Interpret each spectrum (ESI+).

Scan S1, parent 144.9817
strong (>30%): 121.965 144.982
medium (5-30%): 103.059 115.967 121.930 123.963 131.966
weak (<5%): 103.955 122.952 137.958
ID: Likely inorganic or metal-containing ion. Estimated probability 0.80. Observed at 501 s.

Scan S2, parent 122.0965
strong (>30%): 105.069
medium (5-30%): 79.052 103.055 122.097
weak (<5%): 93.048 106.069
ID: Ion formula C8H12N+; adduct and structure open. A better scan would help confirm this. Estimated probability 0.96. Observed at 321 s.
Fragment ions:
- 105.069: C8H9+ (loss of NH3)
- 122.097: C8H12N+ precursor

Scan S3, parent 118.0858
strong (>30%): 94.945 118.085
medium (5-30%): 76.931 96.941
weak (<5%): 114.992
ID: Tentative composition C5H12NO2+. Observed at 421 s.

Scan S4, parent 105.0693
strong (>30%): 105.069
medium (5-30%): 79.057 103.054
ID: Ion formula C8H9+; adduct and structure open. Observed at 455 s.

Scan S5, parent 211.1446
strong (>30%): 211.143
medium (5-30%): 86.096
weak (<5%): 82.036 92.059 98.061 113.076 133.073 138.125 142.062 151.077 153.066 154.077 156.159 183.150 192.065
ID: Likely formula C11H18N2O2 ([M+H]+, ion C11H19N2O2+). Observed at 416 s.

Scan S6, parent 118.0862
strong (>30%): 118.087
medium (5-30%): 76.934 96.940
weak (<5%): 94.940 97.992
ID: Tentative composition C5H12NO2+. Observed at 324 s.

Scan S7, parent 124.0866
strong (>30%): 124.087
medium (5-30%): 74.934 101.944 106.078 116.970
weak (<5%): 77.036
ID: Tentative composition C6H10N3+. Observed at 408 s.

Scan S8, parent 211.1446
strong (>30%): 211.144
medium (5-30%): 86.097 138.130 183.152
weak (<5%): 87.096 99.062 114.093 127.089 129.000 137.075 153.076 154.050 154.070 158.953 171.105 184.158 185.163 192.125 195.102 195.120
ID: Tentatively Cyclo(proline-leucine), CC(C)CC1NC(=O)C2CCCN2C1=O or a related isomer (C11H18N2O2, [M+H]+). Observed at 385 s.

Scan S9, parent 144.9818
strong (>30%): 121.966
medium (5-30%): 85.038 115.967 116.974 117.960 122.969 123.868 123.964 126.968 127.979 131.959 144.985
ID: Likely inorganic or metal-containing ion. Estimated probability 0.80. Observed at 438 s.

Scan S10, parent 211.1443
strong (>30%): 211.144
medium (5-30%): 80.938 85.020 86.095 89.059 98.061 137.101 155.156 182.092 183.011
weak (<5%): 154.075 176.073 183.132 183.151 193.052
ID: Likely formula C11H18N2O2 ([M+H]+, ion C11H19N2O2+). Observed at 479 s.

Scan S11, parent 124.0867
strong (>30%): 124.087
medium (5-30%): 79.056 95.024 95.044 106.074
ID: Tentative composition C6H10N3+. Observed at 380 s.

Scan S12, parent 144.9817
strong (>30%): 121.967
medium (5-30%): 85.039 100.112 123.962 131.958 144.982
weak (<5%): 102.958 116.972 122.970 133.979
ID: Likely inorganic or metal-containing ion. Estimated probability 0.80. Observed at 469 s.

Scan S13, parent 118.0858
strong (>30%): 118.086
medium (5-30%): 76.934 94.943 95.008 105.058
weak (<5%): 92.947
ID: Tentative composition C5H12NO2+. Observed at 446 s.

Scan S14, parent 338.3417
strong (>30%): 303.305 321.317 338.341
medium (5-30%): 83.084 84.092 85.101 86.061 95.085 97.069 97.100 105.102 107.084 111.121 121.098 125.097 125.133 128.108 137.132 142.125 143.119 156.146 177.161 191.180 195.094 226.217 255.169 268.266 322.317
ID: Probably FA 22:1 amide, C22H43NO, as [M+H]+. Estimated probability 0.75. Observed at 470 s.
Fragment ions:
- 83.084: C6H11+
- 85.101: C6H13+
- 86.061: C4H8NO+
- 95.085: C7H11+
- 97.100: C7H13+
- 107.084: C8H11+
- 125.097: C8H13O+
- 125.133: C9H17+
- 128.108: C7H14NO+
- 137.132: C10H17+
- 226.217: C14H28NO+ (loss of C8H16)
- 268.266: C17H34NO+ (loss of C5H10)
- 303.305: C22H39+ (loss of H2O + NH3)
- 321.317: C22H41O+ (loss of NH3)
- 338.341: C22H44NO+ precursor

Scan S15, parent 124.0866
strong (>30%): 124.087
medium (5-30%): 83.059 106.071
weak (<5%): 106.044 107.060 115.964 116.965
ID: Ion formula C6H10N3+; adduct and structure open. A better scan would help confirm this. Observed at 454 s.

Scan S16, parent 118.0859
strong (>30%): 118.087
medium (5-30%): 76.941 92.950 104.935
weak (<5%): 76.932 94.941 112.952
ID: Tentative composition C5H12NO2+. Observed at 356 s.

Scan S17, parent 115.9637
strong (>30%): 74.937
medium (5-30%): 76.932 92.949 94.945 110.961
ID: Likely inorganic or metal-containing ion. A better scan would help confirm this. Estimated probability 0.78. Observed at 423 s.

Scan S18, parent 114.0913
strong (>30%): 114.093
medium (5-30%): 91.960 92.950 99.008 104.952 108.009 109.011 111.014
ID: Tentative composition C6H12NO+. Observed at 507 s.

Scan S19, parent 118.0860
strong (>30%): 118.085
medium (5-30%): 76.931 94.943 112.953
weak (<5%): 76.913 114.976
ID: Tentative composition C5H12NO2+. A better scan would help confirm this. Observed at 390 s.

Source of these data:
Study organism: Escherichia coli
Acquired on: maXis 4G
Medium: tryptic soy broth
Extract: solid-phase extraction, methanol eluate
Material: culture supernatant
Data set: AMG Bloom Attack
Keywords: bacteria, cultures, bloom
Repository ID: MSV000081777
